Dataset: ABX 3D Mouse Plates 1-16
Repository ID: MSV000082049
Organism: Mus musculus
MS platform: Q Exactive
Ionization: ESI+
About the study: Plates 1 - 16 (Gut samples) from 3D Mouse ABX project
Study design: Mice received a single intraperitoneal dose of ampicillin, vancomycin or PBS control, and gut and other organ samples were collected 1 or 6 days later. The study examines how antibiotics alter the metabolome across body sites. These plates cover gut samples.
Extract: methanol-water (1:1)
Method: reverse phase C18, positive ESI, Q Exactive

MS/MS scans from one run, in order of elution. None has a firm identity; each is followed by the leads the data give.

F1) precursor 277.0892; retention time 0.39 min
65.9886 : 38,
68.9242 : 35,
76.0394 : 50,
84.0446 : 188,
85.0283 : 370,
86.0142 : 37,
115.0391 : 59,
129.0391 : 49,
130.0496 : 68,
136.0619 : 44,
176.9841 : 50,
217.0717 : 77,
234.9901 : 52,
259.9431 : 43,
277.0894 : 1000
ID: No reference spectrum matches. No formula scored well. Fragments with one fitting formula: 130.0496 C5H8NO3+, 115.0391 C5H7O3+, 85.0283 C4H5O2+, 84.0446 C4H6NO+, 76.0394 C2H6NO2+.

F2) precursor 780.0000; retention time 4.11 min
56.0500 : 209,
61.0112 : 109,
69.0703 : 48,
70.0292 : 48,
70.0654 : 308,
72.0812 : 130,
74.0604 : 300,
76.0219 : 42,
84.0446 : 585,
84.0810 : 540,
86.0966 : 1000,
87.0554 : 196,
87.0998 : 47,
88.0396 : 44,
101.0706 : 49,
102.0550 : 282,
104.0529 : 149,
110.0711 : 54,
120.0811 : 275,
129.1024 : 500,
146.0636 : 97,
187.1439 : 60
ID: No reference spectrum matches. No formula scored well. Fragments with one fitting formula: 129.1024 C6H13N2O+, 120.0811 C8H10N+, 110.0711 C5H8N3+, 102.0550 C4H8NO2+, 87.0554 C3H7N2O+, 86.0966 C5H12N+, 84.0810 C5H10N+, 84.0446 C4H6NO+, 74.0604 C3H8NO+, 72.0812 C4H10N+, 70.0654 C4H8N+, 56.0500 C3H6N+.

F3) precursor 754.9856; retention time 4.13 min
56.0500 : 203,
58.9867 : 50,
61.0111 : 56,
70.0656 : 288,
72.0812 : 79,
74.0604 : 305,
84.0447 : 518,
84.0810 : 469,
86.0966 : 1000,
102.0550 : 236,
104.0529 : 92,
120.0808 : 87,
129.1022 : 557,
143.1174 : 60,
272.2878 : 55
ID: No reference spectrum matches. No formula scored well. Fragments with one fitting formula: 129.1022 C6H13N2O+, 120.0808 C8H10N+, 102.0550 C4H8NO2+, 86.0966 C5H12N+, 84.0810 C5H10N+, 84.0447 C4H6NO+, 74.0604 C3H8NO+, 72.0812 C4H10N+, 70.0656 C4H8N+, 56.0500 C3H6N+.

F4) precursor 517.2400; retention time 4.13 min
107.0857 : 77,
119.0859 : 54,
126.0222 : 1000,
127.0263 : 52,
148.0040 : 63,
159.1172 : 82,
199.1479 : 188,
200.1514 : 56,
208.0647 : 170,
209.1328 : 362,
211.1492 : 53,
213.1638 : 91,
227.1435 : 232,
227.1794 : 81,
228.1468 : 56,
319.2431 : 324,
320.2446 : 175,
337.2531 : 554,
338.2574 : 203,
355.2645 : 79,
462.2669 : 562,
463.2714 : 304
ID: Best ion formula, uncertain: C26H38NaO9+.

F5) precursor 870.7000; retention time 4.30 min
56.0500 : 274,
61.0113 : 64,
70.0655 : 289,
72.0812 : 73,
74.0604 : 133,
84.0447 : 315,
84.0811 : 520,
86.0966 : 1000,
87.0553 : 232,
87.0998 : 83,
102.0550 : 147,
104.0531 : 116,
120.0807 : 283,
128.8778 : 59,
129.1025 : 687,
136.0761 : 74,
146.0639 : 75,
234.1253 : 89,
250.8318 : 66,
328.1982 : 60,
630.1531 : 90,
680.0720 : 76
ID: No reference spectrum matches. No formula scored well. Fragments with one fitting formula: 136.0761 C8H10NO+, 129.1025 C6H13N2O+, 120.0807 C8H10N+, 102.0550 C4H8NO2+, 87.0553 C3H7N2O+, 86.0966 C5H12N+, 84.0811 C5H10N+, 84.0447 C4H6NO+, 74.0604 C3H8NO+, 72.0812 C4H10N+, 70.0655 C4H8N+, 56.0500 C3H6N+.

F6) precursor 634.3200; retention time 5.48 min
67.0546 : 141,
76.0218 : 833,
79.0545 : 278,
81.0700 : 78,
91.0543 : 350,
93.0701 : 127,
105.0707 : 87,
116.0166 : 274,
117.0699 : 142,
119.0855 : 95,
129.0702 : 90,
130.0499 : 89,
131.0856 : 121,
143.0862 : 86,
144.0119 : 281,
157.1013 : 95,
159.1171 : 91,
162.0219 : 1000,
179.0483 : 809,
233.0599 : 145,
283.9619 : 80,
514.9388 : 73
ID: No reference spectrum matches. No formula scored well. Fragments with one fitting formula: 159.1171 C12H15+, 157.1013 C12H13+, 143.0862 C11H11+, 131.0856 C10H11+, 130.0499 C5H8NO3+, 129.0702 C10H9+, 119.0855 C9H11+, 117.0699 C9H9+, 93.0701 C7H9+, 91.0543 C7H7+, 81.0700 C6H9+, 79.0545 C6H7+, 67.0546 C5H7+.

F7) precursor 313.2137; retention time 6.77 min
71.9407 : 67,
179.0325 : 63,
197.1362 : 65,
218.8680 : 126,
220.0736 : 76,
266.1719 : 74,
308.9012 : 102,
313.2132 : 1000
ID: The ion is C19H30NaO2+. Another ion of the same compound would help confirm this.
